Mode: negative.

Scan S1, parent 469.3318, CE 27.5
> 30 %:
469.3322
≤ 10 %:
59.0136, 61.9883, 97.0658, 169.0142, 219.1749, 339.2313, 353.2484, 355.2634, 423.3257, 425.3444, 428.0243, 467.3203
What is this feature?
Best ion formula, uncertain: C30H45O4-.

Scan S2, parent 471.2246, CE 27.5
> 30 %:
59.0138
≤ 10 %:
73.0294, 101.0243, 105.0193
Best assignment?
Candidate ion formulas, none certain: C23H35O10- 0.80; C24H31N4O6- 0.11. If right, neutral C23H36O10, [M-H]-. If C23H35O10-: assigned ions: 105.0193 C3H5O4-, 59.0138 C2H3O2-. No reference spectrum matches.

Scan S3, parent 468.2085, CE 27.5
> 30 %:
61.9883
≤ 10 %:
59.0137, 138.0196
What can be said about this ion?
Candidate ion formulas, none certain: C19H34NO12- 0.90. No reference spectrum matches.

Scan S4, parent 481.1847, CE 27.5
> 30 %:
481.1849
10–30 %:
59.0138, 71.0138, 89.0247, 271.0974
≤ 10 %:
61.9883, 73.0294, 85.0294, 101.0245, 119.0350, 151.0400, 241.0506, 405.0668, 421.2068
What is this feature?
Low-mass fragments fit 101.0245 C4H5O3-, 89.0247 C3H5O3-, 85.0294 C4H5O2-, 73.0294 C3H5O2-, 71.0138 C3H3O2-, 59.0138 C2H3O2-. Commonly read as 89.0247 (lactate), though other structures fit. No formula scored well. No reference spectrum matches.

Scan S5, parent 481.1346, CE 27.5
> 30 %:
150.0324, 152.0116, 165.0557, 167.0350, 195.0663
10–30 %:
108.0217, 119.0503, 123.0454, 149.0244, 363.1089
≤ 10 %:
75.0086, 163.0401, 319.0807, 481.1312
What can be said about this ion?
Likely formula C22H26O12 ([M-H]-, ion C22H25O12-). Confidence 0.85.
Annotated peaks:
75.0086 C2H3O3-
108.0217 C6H4O2-•
119.0503 C8H7O-
123.0454 C7H7O2-
149.0244 C8H5O3-
150.0324 C8H6O3-•
152.0116 C7H4O4-•
163.0401 C9H7O3-
165.0557 C9H9O3-
167.0350 C8H7O4-
195.0663 C10H11O4-
363.1089 C18H19O8-
481.1312 C22H25O12- (precursor)

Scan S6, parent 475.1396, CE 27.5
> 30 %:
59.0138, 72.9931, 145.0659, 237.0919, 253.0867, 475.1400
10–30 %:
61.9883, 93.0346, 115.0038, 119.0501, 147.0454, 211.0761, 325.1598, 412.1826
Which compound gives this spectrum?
Best ion formula, uncertain: C27H23O8-. Confidence 0.55.
Annotated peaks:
59.0138 C2H3O2-
72.9931 C2HO3-
93.0346 C6H5O-
115.0038 C4H3O4-
119.0501 C8H7O-
145.0659 C10H9O-
147.0454 C9H7O2-
237.0919 C16H13O2-
325.1598 C24H21O-
475.1400 C27H23O8- (precursor)

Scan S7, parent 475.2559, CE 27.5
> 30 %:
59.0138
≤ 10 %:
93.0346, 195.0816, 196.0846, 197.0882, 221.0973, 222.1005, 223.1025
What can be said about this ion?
Best ion formula, uncertain: C23H39O10-. Confidence 0.69.
Annotated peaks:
59.0138 C2H3O2-
221.0973 C16H13O-

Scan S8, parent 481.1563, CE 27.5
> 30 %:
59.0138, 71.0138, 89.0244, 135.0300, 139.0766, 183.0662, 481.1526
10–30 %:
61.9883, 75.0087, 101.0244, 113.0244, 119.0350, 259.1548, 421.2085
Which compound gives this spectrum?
Low-mass fragments fit 113.0244 C5H5O3-, 101.0244 C4H5O3-, 89.0244 C3H5O3-, 75.0087 C2H3O3-, 71.0138 C3H3O2-, 59.0138 C2H3O2-. Commonly read as 89.0244 (lactate), though other structures fit. No formula scored well. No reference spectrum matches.

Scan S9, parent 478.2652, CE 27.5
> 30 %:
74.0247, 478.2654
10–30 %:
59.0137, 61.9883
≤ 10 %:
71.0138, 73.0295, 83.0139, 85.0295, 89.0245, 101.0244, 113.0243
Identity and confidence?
Low-mass fragments fit 101.0244 C4H5O3-, 85.0295 C4H5O2-, 74.0247 C2H4NO2-, 71.0138 C3H3O2-, 59.0137 C2H3O2-. Commonly read as 74.0247 (glycinate), though other structures fit. Candidate ion formulas, none certain: C26H40NO5S- 0.32. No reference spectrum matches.

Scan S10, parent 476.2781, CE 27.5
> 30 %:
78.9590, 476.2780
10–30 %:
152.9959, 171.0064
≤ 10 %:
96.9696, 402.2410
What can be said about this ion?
Likely GP-NAE 18:2, CCCCCC=CCC=CCCCCCCCC(=O)NCCOP(=O)(O)OCC(O)CO or a close isomer (C23H44NO7P, [M-H]-). Likely class: Glycerophospholipids. Confidence 0.78.
Chance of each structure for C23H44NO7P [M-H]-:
GP-NAE 18:2, CCCCCC=CCC=CCCCCCCCC(=O)NCCOP(=O)(O)OCC(O)CO, p=0.78
something else, p=0.22
Annotated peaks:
78.9590 O3P-
96.9696 H2O4P-
152.9959 C3H6O5P-
171.0064 C3H8O6P-
476.2780 C23H43NO7P- (precursor)

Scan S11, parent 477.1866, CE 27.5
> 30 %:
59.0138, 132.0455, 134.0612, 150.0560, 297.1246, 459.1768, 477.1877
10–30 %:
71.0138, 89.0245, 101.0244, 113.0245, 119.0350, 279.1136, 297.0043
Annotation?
Neutral losses: H2O to 459.1768, C6H12O6 to 297.1246. Low-mass fragments fit 113.0245 C5H5O3-, 101.0244 C4H5O3-, 89.0245 C3H5O3-, 71.0138 C3H3O2-, 59.0138 C2H3O2-. Commonly read as 113.0245 (hexuronic acid or hexose fragment), 89.0245 (lactate), though other structures fit. Candidate ion formulas, none certain: C27H29N2O4S- 0.09. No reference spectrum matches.

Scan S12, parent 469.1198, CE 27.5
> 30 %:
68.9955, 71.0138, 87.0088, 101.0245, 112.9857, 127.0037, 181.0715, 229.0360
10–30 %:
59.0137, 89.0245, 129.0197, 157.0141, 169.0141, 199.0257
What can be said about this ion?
Likely formula C17H26O15 ([M-H]-, ion C17H25O15-). Confidence 0.84.
Annotated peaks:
59.0137 C2H3O2-
71.0138 C3H3O2-
87.0088 C3H3O3-
89.0245 C3H5O3-
101.0245 C4H5O3-
127.0037 C5H3O4-
129.0197 C5H5O4-
157.0141 C6H5O5-
169.0141 C7H5O5-
181.0715 C6H13O6-
199.0257 C8H7O6-
229.0360 C9H9O7-

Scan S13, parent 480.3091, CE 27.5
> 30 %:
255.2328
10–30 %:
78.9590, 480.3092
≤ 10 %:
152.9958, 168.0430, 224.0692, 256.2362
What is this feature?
Likely formula C23H48NO7P ([M-H]-, ion C23H47NO7P-). Likely class: Glycerophospholipids. Confidence 0.99.
Chance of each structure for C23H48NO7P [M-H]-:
CCCCCCCCCCCCCCCC(=O)OCC(O)COP(=O)(O)OCCN(C)C, p=0.30
something else, p=0.70
Annotated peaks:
78.9590 O3P-
224.0692 C7H15NO5P-
255.2328 C16H31O2-
480.3092 C23H47NO7P- (precursor)

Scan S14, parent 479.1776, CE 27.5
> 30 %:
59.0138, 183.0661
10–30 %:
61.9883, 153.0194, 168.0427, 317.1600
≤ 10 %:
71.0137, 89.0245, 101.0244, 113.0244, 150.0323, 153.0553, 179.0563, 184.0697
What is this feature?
Likely metal adduct ion. Confidence 0.55.

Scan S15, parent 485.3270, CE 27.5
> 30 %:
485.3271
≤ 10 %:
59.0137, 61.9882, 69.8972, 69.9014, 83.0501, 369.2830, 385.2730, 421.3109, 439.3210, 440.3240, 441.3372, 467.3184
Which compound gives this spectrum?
Composition C30H45O5-; not identified further.

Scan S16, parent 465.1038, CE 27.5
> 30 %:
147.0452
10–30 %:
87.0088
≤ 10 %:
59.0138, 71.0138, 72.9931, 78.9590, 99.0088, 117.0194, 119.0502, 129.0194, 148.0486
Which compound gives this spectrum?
Best ion formula, uncertain: C21H21O12-. Confidence 0.81.
Annotated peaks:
71.0138 C3H3O2-
87.0088 C3H3O3-
99.0088 C4H3O3-
147.0452 C9H7O2-

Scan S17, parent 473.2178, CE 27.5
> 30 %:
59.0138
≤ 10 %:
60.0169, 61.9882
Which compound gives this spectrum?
Best ion formula, uncertain: C26H33O8-. Confidence 0.81.
Chance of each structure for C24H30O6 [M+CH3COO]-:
CC(=O)OCC(=O)C1(O)C(C)CC2C3CCC4=CC(=O)C=CC4(C)C3C(=O)CC21C, p=0.14
something else, p=0.86
Annotated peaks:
59.0138 C2H3O2-

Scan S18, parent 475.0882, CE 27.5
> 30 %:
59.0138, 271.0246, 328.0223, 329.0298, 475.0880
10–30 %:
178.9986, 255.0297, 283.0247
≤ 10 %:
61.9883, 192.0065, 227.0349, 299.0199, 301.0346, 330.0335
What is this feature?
Likely formula C22H20O12 ([M-H]-, ion C22H19O12-). Likely class: Flavonoids. Confidence 0.99.
Chance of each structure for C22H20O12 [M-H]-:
CC1OC(Oc2c(-c3ccc(O)c(O)c3)oc3cc4c(c(O)c3c2=O)OCO4)C(O)C(O)C1O (in silico), p=0.15
something else, p=0.85
Annotated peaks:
59.0138 C2H3O2-
227.0349 C13H7O4-
475.0880 C22H19O12- (precursor)

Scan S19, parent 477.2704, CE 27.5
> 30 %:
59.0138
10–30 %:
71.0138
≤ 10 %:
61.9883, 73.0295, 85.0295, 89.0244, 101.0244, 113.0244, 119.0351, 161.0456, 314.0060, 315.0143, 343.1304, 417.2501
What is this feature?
Likely formula C21H38O8 ([M+CH3COO]-, ion C23H41O10-). Likely class: Prenol lipids. Confidence 0.80.
Annotated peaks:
59.0138 C2H3O2-
71.0138 C3H3O2-
85.0295 C4H5O2-
89.0244 C3H5O3-
101.0244 C4H5O3-
113.0244 C5H5O3-
161.0456 C6H9O5-
417.2501 C21H37O8- (loss of C2H4O2)

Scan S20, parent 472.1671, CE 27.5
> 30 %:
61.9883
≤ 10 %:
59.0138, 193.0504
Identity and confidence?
Low-mass fragments fit 59.0138 C2H3O2-. Candidate ion formulas, none certain: C30H22N3O3- 0.63. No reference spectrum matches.

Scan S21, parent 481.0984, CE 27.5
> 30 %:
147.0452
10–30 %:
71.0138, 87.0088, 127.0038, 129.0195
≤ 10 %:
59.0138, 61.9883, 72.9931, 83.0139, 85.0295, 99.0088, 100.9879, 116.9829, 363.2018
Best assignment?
Best ion formula, uncertain: C21H21O13-. Confidence 0.83.
Annotated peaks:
59.0138 C2H3O2-
71.0138 C3H3O2-
72.9931 C2HO3-
83.0139 C4H3O2-
85.0295 C4H5O2-
87.0088 C3H3O3-
99.0088 C4H3O3-
100.9879 C3HO4-
116.9829 C3HO5-
127.0038 C5H3O4-
129.0195 C5H5O4-
147.0452 C9H7O2-

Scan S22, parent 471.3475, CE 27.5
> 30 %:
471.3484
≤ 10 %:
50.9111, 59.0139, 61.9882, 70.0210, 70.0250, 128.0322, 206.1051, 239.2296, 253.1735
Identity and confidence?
Best ion formula, uncertain: C30H47O4-.

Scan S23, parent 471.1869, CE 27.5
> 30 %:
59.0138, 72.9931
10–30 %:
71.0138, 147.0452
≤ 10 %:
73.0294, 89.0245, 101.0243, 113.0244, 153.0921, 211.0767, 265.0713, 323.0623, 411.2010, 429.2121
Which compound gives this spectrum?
Best ion formula, uncertain: C22H31O11-. Confidence 0.73.
Annotated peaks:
59.0138 C2H3O2-
71.0138 C3H3O2-
72.9931 C2HO3-
73.0294 C3H5O2-
89.0245 C3H5O3-
101.0243 C4H5O3-
113.0244 C5H5O3-
147.0452 C9H7O2-
153.0921 C9H13O2-
323.0623 C11H15O11-

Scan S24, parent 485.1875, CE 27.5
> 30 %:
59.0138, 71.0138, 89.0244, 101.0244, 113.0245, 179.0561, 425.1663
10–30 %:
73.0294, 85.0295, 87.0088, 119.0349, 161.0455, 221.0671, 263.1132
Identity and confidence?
Likely formula C17H30O12 ([M+CH3COO]-, ion C19H33O14-). Confidence 0.86.
Annotated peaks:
59.0138 C2H3O2-
71.0138 C3H3O2-
73.0294 C3H5O2-
85.0295 C4H5O2-
87.0088 C3H3O3-
89.0244 C3H5O3-
101.0244 C4H5O3-
113.0245 C5H5O3-
119.0349 C4H7O4-
161.0455 C6H9O5-
179.0561 C6H11O6-
221.0671 C8H13O7-
425.1663 C17H29O12- (loss of C2H4O2)

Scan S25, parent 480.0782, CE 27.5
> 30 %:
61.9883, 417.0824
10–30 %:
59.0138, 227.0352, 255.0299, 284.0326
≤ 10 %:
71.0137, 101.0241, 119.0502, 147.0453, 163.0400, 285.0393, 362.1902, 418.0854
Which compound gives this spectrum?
Low-mass fragments fit 71.0137 C3H3O2-, 59.0138 C2H3O2-. No formula scored well. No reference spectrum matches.

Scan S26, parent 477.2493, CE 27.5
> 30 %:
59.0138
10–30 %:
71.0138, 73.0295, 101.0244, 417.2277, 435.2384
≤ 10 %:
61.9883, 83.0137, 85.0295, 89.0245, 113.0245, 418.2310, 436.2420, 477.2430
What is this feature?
Best ion formula, uncertain: C26H37O8-. Confidence 0.65.
Annotated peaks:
59.0138 C2H3O2-
71.0138 C3H3O2-
73.0295 C3H5O2-
85.0295 C4H5O2-
89.0245 C3H5O3-
101.0244 C4H5O3-
113.0245 C5H5O3-

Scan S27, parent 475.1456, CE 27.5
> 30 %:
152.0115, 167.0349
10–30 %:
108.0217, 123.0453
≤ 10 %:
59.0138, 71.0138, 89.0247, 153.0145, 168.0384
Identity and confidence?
[M-H]- of C20H28O13; a weak lead is COc1cc(C(=O)O)ccc1OC1OC(CO)C(O)C(O)C1OC1OC(C)C(O)C(O)C1O or something close to it. Likely class: Tannins. Confidence 0.52.
Annotated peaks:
59.0138 C2H3O2-
108.0217 C6H4O2-•
123.0453 C7H7O2-
152.0115 C7H4O4-•
167.0349 C8H7O4-

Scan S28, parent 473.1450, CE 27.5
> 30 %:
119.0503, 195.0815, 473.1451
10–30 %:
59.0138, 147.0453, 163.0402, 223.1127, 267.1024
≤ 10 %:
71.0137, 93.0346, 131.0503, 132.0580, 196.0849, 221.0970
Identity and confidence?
Best ion formula, uncertain: C24H25O10-. Confidence 0.60.
Annotated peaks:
59.0138 C2H3O2-
71.0137 C3H3O2-
93.0346 C6H5O-
119.0503 C8H7O-
131.0503 C9H7O-
147.0453 C9H7O2-
163.0402 C9H7O3-
195.0815 C14H11O-
221.0970 C16H13O-
223.1127 C16H15O-
267.1024 C17H15O3-
473.1451 C24H25O10- (precursor)

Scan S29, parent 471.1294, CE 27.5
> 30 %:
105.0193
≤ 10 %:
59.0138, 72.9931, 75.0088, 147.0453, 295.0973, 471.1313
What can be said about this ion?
Low-mass fragments fit 105.0193 C3H5O4-, 72.9931 C2HO3-, 59.0138 C2H3O2-. Candidate ion formulas, none certain: C16H27N2O12S- 0.19. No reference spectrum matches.

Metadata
Study organism: Euonymus alatus
Acquired on: Q Exactive
Dataset: Reference metabolome of Euonymus alatus, several tissues, redundant spectra removed
